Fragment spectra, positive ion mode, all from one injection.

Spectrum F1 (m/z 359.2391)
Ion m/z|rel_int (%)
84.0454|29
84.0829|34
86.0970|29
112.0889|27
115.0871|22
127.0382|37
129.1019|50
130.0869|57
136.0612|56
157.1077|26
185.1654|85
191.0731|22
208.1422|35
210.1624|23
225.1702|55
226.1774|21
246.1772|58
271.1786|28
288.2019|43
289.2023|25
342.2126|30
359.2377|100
Precursor loses NH3 to 342.2126. Small ions: 130.0869 C6H12NO2+, 115.0871 C5H11N2O+, 86.0970 C5H12N+, 84.0454 C4H6NO+. Retention 59 s.

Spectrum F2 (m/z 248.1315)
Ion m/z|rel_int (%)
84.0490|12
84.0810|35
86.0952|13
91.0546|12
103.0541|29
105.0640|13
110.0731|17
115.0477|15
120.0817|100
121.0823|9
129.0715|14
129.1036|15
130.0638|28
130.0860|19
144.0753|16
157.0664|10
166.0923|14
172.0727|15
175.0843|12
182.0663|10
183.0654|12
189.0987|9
Small ions: 86.0952 C5H12N+, 84.0810 C5H10N+. Formula candidates: C11H22NO3S+ (score 0.22, explains 49%). Retention 68 s.

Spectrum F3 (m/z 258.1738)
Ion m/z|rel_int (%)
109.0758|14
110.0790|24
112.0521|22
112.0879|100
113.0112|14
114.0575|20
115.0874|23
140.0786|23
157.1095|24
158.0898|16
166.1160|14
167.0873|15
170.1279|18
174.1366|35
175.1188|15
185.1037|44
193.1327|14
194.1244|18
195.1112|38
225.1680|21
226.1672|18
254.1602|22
Small ions: 109.0758 C6H9N2+. Retention 58 s.

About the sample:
Sample origin: Solanum tuberosum
Instrument: maXis Impact
Sample metadata: treatment: Baked; material: potato tuber; method: C18 reversed-phase, positive polarity, maXis Impact; flesh color: Red; strain: All Red
Dataset: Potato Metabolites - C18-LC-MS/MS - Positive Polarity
